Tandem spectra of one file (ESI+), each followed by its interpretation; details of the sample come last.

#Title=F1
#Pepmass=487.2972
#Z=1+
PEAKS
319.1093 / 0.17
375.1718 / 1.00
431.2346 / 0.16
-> Tentatively CC(C)(C)c1cc2c(c(C(C)(C)C)c1)OP(=O)(O)Oc1c(cc(C(C)(C)C)cc1C(C)(C)C)C2 (C29H43O4P, [M+H]+). Likely class: Organic phosphoric acids and derivatives. (p = 0.53). Retention 309 s.
Structure candidates for C29H43O4P [M+H]+, most likely first: CC(C)(C)c1cc2c(c(C(C)(C)C)c1)OP(=O)(O)Oc1c(cc(C(C)(C)C)cc1C(C)(C)C)C2: 0.53; CC(C)(C)c1ccc2c(C(C)(C)C)c1Cc1c(C(C)(C)C)ccc(c1C(C)(C)C)OP(=O)(O)O2: 0.04; COP1(=O)Oc2c(cc(C(C)(C)C)cc2C(C)(C)C)-c2cc(C(C)(C)C)cc(C(C)(C)C)c2O1: 0.04; CC(C)(C)c1cc2c(c(C(C)(C)C)c1)Cc1c(cc(C(C)(C)C)cc1C(C)(C)C)OP(=O)(O)O2: 0.04; not listed: 0.35
Peak formulas, by exact mass: 431.2346: C25H36O4P+ (loss of C4H8); 375.1718: C21H28O4P+; 319.1093: C17H20O4P+

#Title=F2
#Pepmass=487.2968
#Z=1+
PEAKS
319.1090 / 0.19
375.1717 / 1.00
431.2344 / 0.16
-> Tentatively CC(C)(C)c1cc2c(c(C(C)(C)C)c1)OP(=O)(O)Oc1c(cc(C(C)(C)C)cc1C(C)(C)C)C2 (C29H43O4P, [M+H]+). Likely class: Organic phosphoric acids and derivatives. (p = 0.54). Retention 366 s.
Structure candidates for C29H43O4P [M+H]+, most likely first: CC(C)(C)c1cc2c(c(C(C)(C)C)c1)OP(=O)(O)Oc1c(cc(C(C)(C)C)cc1C(C)(C)C)C2: 0.54; CC(C)(C)c1ccc2c(C(C)(C)C)c1Cc1c(C(C)(C)C)ccc(c1C(C)(C)C)OP(=O)(O)O2: 0.04; COP1(=O)Oc2c(cc(C(C)(C)C)cc2C(C)(C)C)-c2cc(C(C)(C)C)cc(C(C)(C)C)c2O1: 0.04; CC(C)(C)c1cc2c(c(C(C)(C)C)c1)Cc1c(cc(C(C)(C)C)cc1C(C)(C)C)OP(=O)(O)O2: 0.04; not listed: 0.34
Peak formulas, by exact mass: 431.2344: C25H36O4P+ (loss of C4H8); 375.1717: C21H28O4P+; 319.1090: C17H20O4P+

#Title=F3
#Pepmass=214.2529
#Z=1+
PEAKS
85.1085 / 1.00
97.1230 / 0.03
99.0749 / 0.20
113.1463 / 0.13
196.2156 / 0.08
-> Ion formula probably C14H32N+. Some main peaks are unassigned, so the spectrum may be mixed. Retention 333 s.

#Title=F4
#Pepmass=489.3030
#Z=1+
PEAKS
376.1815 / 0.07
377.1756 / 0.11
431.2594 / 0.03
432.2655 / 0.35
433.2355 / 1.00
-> Ion formula probably C29H44O4P+. What was isolated is the M+2 isotope of that ion. Retention 373 s.

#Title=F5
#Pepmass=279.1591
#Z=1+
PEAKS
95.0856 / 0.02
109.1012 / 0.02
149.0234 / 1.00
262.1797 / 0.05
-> Likely formula C16H22O4 ([M+H]+, ion C16H23O4+). Likely class: Benzene and substituted derivatives. (p = 0.99). Retention 314 s.
Structure candidates for C16H22O4 [M+H]+, most likely first: Dibutyl phthalate, CCCCOC(=O)c1ccccc1C(=O)OCCCC: 0.30; Diisobutyl phthalate, CC(C)COC(=O)c1ccccc1C(=O)OCC(C)C: 0.07; MEHP, CCCCC(CC)COC(=O)c1ccccc1C(=O)O: 0.05; not listed: 0.58
Peak formulas, by exact mass: 149.0234: C8H5O3+

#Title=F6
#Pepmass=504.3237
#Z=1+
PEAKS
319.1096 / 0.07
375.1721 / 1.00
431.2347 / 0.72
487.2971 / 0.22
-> Ion formula probably C29H47NO4P+. (p = 0.59). Retention 326 s.
Structure candidates for C29H43O4P [M+NH4]+, most likely first: CC(C)(C)c1cc2c(c(C(C)(C)C)c1)OP(=O)(O)Oc1c(cc(C(C)(C)C)cc1C(C)(C)C)C2: 0.47; not listed: 0.53
Peak formulas, by exact mass: 487.2971: C29H44O4P+ (loss of NH3); 431.2347: C25H36O4P+ (loss of C4H11N); 375.1721: C21H28O4P+; 319.1096: C17H20O4P+

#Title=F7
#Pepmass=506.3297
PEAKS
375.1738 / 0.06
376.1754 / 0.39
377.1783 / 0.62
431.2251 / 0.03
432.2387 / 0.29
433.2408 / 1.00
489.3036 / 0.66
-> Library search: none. Tentative formulas, best first: C29H48NO4S+ 0.31. Mass differences fit NH3 to 489.3036. Retention 344 s.

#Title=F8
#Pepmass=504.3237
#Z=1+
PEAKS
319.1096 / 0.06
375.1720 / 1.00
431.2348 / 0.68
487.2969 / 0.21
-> Ion formula probably C29H47NO4P+. (p = 0.59). Retention 308 s.
Structure candidates for C29H43O4P [M+NH4]+, most likely first: CC(C)(C)c1cc2c(c(C(C)(C)C)c1)OP(=O)(O)Oc1c(cc(C(C)(C)C)cc1C(C)(C)C)C2: 0.47; not listed: 0.53
Peak formulas, by exact mass: 487.2969: C29H44O4P+ (loss of NH3); 431.2348: C25H36O4P+ (loss of C4H11N); 375.1720: C21H28O4P+; 319.1096: C17H20O4P+

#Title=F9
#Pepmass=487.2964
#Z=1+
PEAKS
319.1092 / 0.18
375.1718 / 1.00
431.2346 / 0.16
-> Tentatively CC(C)(C)c1cc2c(c(C(C)(C)C)c1)OP(=O)(O)Oc1c(cc(C(C)(C)C)cc1C(C)(C)C)C2 (C29H43O4P, [M+H]+). Likely class: Organic phosphoric acids and derivatives. (p = 0.53). Retention 374 s.
Structure candidates for C29H43O4P [M+H]+, most likely first: CC(C)(C)c1cc2c(c(C(C)(C)C)c1)OP(=O)(O)Oc1c(cc(C(C)(C)C)cc1C(C)(C)C)C2: 0.53; CC(C)(C)c1ccc2c(C(C)(C)C)c1Cc1c(C(C)(C)C)ccc(c1C(C)(C)C)OP(=O)(O)O2: 0.04; COP1(=O)Oc2c(cc(C(C)(C)C)cc2C(C)(C)C)-c2cc(C(C)(C)C)cc(C(C)(C)C)c2O1: 0.04; CC(C)(C)c1cc2c(c(C(C)(C)C)c1)Cc1c(cc(C(C)(C)C)cc1C(C)(C)C)OP(=O)(O)O2: 0.04; not listed: 0.35
Peak formulas, by exact mass: 431.2346: C25H36O4P+ (loss of C4H8); 375.1718: C21H28O4P+; 319.1092: C17H20O4P+

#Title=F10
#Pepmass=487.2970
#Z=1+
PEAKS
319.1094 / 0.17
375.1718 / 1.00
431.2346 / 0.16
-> Tentatively CC(C)(C)c1cc2c(c(C(C)(C)C)c1)OP(=O)(O)Oc1c(cc(C(C)(C)C)cc1C(C)(C)C)C2 (C29H43O4P, [M+H]+). Likely class: Organic phosphoric acids and derivatives. (p = 0.54). Retention 337 s.
Structure candidates for C29H43O4P [M+H]+, most likely first: CC(C)(C)c1cc2c(c(C(C)(C)C)c1)OP(=O)(O)Oc1c(cc(C(C)(C)C)cc1C(C)(C)C)C2: 0.54; CC(C)(C)c1ccc2c(C(C)(C)C)c1Cc1c(C(C)(C)C)ccc(c1C(C)(C)C)OP(=O)(O)O2: 0.04; COP1(=O)Oc2c(cc(C(C)(C)C)cc2C(C)(C)C)-c2cc(C(C)(C)C)cc(C(C)(C)C)c2O1: 0.04; CC(C)(C)c1cc2c(c(C(C)(C)C)c1)Cc1c(cc(C(C)(C)C)cc1C(C)(C)C)OP(=O)(O)O2: 0.04; not listed: 0.34
Peak formulas, by exact mass: 431.2346: C25H36O4P+ (loss of C4H8); 375.1718: C21H28O4P+; 319.1094: C17H20O4P+

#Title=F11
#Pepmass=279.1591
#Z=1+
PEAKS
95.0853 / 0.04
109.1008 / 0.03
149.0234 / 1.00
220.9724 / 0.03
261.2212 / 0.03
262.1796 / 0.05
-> Likely formula C16H22O4 ([M+H]+, ion C16H23O4+). (p = 0.98). Retention 302 s.
Structure candidates for C16H22O4 [M+H]+, most likely first: Dibutyl phthalate, CCCCOC(=O)c1ccccc1C(=O)OCCCC: 0.30; Diisobutyl phthalate, CC(C)COC(=O)c1ccccc1C(=O)OCC(C)C: 0.07; MEHP, CCCCC(CC)COC(=O)c1ccccc1C(=O)O: 0.05; not listed: 0.58
Peak formulas, by exact mass: 149.0234: C8H5O3+

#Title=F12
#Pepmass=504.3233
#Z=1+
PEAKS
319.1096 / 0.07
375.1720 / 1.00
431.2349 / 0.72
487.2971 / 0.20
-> Ion formula probably C29H47NO4P+. (p = 0.59). Retention 348 s.
Structure candidates for C29H43O4P [M+NH4]+, most likely first: CC(C)(C)c1cc2c(c(C(C)(C)C)c1)OP(=O)(O)Oc1c(cc(C(C)(C)C)cc1C(C)(C)C)C2: 0.47; not listed: 0.53
Peak formulas, by exact mass: 487.2971: C29H44O4P+ (loss of NH3); 431.2349: C25H36O4P+ (loss of C4H11N); 375.1720: C21H28O4P+; 319.1096: C17H20O4P+

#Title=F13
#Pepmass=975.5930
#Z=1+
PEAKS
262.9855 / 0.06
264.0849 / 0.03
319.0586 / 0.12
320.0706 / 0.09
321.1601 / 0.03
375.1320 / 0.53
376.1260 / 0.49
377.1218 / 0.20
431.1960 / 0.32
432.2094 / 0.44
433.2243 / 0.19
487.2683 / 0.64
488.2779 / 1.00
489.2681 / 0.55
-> Ion formula probably C58H87O8P2+. What was isolated is the M+2 isotope of that ion. (p = 0.55). Retention 368 s.

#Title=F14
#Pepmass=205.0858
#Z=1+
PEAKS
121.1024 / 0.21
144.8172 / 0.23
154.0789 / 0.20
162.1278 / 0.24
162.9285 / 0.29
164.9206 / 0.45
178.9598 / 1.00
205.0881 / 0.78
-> Reads as inorganic or metal-containing ion. (p = 0.80). Retention 381 s.

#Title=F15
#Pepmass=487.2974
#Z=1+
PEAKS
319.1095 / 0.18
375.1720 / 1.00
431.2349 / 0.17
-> Tentatively CC(C)(C)c1cc2c(c(C(C)(C)C)c1)OP(=O)(O)Oc1c(cc(C(C)(C)C)cc1C(C)(C)C)C2 (C29H43O4P, [M+H]+). Likely class: Organic phosphoric acids and derivatives. (p = 0.54). Retention 327 s.
Structure candidates for C29H43O4P [M+H]+, most likely first: CC(C)(C)c1cc2c(c(C(C)(C)C)c1)OP(=O)(O)Oc1c(cc(C(C)(C)C)cc1C(C)(C)C)C2: 0.54; CC(C)(C)c1ccc2c(C(C)(C)C)c1Cc1c(C(C)(C)C)ccc(c1C(C)(C)C)OP(=O)(O)O2: 0.04; COP1(=O)Oc2c(cc(C(C)(C)C)cc2C(C)(C)C)-c2cc(C(C)(C)C)cc(C(C)(C)C)c2O1: 0.04; CC(C)(C)c1cc2c(c(C(C)(C)C)c1)Cc1c(cc(C(C)(C)C)cc1C(C)(C)C)OP(=O)(O)O2: 0.04; not listed: 0.34
Peak formulas, by exact mass: 431.2349: C25H36O4P+ (loss of C4H8); 375.1720: C21H28O4P+; 319.1095: C17H20O4P+

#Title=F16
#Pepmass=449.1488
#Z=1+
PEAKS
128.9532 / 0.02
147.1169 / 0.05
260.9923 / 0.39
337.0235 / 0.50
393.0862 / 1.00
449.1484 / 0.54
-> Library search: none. Tentative formulas, best first: C19H31O8P2+ 0.17. Mass differences fit C4H8 to 393.0862. By mass alone: 147.1169 C11H15+. Retention 313 s.

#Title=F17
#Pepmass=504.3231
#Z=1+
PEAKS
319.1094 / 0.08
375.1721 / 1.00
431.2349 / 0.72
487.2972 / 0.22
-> Ion formula probably C29H47NO4P+. (p = 0.59). Retention 356 s.
Structure candidates for C29H43O4P [M+NH4]+, most likely first: CC(C)(C)c1cc2c(c(C(C)(C)C)c1)OP(=O)(O)Oc1c(cc(C(C)(C)C)cc1C(C)(C)C)C2: 0.47; not listed: 0.53
Peak formulas, by exact mass: 487.2972: C29H44O4P+ (loss of NH3); 431.2349: C25H36O4P+ (loss of C4H11N); 375.1721: C21H28O4P+; 319.1094: C17H20O4P+

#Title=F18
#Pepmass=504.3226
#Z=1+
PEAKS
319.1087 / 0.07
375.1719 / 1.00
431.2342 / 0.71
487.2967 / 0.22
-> Ion formula probably C29H47NO4P+. (p = 0.59). Retention 374 s.
Structure candidates for C29H43O4P [M+NH4]+, most likely first: CC(C)(C)c1cc2c(c(C(C)(C)C)c1)OP(=O)(O)Oc1c(cc(C(C)(C)C)cc1C(C)(C)C)C2: 0.47; not listed: 0.53
Peak formulas, by exact mass: 487.2967: C29H44O4P+ (loss of NH3); 431.2342: C25H36O4P+ (loss of C4H11N); 375.1719: C21H28O4P+; 319.1087: C17H20O4P+

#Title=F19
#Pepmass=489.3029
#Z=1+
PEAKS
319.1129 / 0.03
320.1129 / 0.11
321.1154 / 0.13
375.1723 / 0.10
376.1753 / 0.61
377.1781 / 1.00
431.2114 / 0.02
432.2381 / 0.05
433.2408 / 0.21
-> Ion formula probably C29H44O4P+. What was isolated is the M+2 isotope of that ion. Retention 364 s.

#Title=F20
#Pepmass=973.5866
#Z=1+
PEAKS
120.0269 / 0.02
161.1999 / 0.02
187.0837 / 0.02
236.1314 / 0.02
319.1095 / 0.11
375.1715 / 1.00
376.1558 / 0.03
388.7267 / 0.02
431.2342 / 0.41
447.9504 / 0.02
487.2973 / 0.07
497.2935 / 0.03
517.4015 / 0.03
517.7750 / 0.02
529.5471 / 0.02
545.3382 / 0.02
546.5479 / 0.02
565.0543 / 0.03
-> Ion formula probably C58H87O8P2+. (p = 0.83). Retention 361 s.
Structure candidates for C29H43O4P [2M+H]+, most likely first: CC(C)(C)c1cc2c(c(C(C)(C)C)c1)OP(=O)(O)Oc1c(cc(C(C)(C)C)cc1C(C)(C)C)C2: 0.30; not listed: 0.70
Peak formulas, by exact mass: 487.2973: C29H44O4P+; 431.2342: C25H36O4P+; 375.1715: C21H28O4P+; 319.1095: C17H20O4P+

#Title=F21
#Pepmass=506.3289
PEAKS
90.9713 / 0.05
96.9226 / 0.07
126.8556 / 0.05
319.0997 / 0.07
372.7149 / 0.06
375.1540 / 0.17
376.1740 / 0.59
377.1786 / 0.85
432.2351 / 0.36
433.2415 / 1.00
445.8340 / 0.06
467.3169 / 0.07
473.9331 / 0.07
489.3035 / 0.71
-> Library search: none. No confident formula. Mass differences fit NH3 to 489.3035. Retention 370 s.

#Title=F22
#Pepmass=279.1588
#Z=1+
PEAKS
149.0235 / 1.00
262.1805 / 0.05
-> Likely formula C16H22O4 ([M+H]+, ion C16H23O4+). Likely class: Benzene and substituted derivatives. (p = 0.87). Retention 340 s.
Structure candidates for C16H22O4 [M+H]+, most likely first: Dibutyl phthalate, CCCCOC(=O)c1ccccc1C(=O)OCCCC: 0.29; Diisobutyl phthalate, CC(C)COC(=O)c1ccccc1C(=O)OCC(C)C: 0.07; MEHP, CCCCC(CC)COC(=O)c1ccccc1C(=O)O: 0.05; Octyl hydrogen phthalate, CCCCCCCCOC(=O)c1ccccc1C(=O)O: 0.05; not listed: 0.54
Peak formulas, by exact mass: 149.0235: C8H5O3+

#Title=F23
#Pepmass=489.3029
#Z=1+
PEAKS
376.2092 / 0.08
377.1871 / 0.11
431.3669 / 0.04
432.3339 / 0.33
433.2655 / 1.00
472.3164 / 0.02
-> Likely formula C29H43O4P ([M+H]+, ion C29H44O4P+). What was isolated is the M+2 isotope of that ion. (p = 0.82). Retention 364 s.

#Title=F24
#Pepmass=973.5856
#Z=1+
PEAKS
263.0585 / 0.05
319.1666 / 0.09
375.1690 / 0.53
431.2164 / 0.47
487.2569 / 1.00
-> Ion formula probably C58H87O8P2+. This scan alone may not settle the call. (p = 0.82). Retention 370 s.
Structure candidates for C29H43O4P [2M+H]+, most likely first: CC(C)(C)c1cc2c(c(C(C)(C)C)c1)OP(=O)(O)Oc1c(cc(C(C)(C)C)cc1C(C)(C)C)C2: 0.30; not listed: 0.70
Peak formulas, by exact mass: 487.2569: C21H45O8P2+; 375.1690: C14H33O7P2+; 319.1666: C15H28O5P+

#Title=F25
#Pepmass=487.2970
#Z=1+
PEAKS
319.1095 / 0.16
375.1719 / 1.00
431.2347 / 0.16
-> Tentatively CC(C)(C)c1cc2c(c(C(C)(C)C)c1)OP(=O)(O)Oc1c(cc(C(C)(C)C)cc1C(C)(C)C)C2 (C29H43O4P, [M+H]+). Likely class: Organic phosphoric acids and derivatives. (p = 0.53). Retention 347 s.
Structure candidates for C29H43O4P [M+H]+, most likely first: CC(C)(C)c1cc2c(c(C(C)(C)C)c1)OP(=O)(O)Oc1c(cc(C(C)(C)C)cc1C(C)(C)C)C2: 0.53; CC(C)(C)c1ccc2c(C(C)(C)C)c1Cc1c(C(C)(C)C)ccc(c1C(C)(C)C)OP(=O)(O)O2: 0.04; COP1(=O)Oc2c(cc(C(C)(C)C)cc2C(C)(C)C)-c2cc(C(C)(C)C)cc(C(C)(C)C)c2O1: 0.04; CC(C)(C)c1cc2c(c(C(C)(C)C)c1)Cc1c(cc(C(C)(C)C)cc1C(C)(C)C)OP(=O)(O)O2: 0.04; not listed: 0.35
Peak formulas, by exact mass: 431.2347: C25H36O4P+ (loss of C4H8); 375.1719: C21H28O4P+; 319.1095: C17H20O4P+

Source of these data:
Species: Homo sapiens
MS platform: LTQ Orbitrap Velos
Study design: Lipidomics of human cell lines to see how Zika virus infection changes host lipids, especially sphingolipids. Huh7 cells were mock or Zika infected for 24 and 48 h, HEK293T cells expressed ZIKV NS4B versus empty vector, and Huh7 cells were treated with sphingolipid synthesis inhibitors versus vehicle.
Run details: time: 48 h post infection; method: positive ion mode lipidomics, LC-MS/MS; treatment: Zika virus infection; strain: Huh7 cell line; material: cultured cells (lipid extract)
Study: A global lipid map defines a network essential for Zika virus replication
Keywords: lipidomics, Zika virus
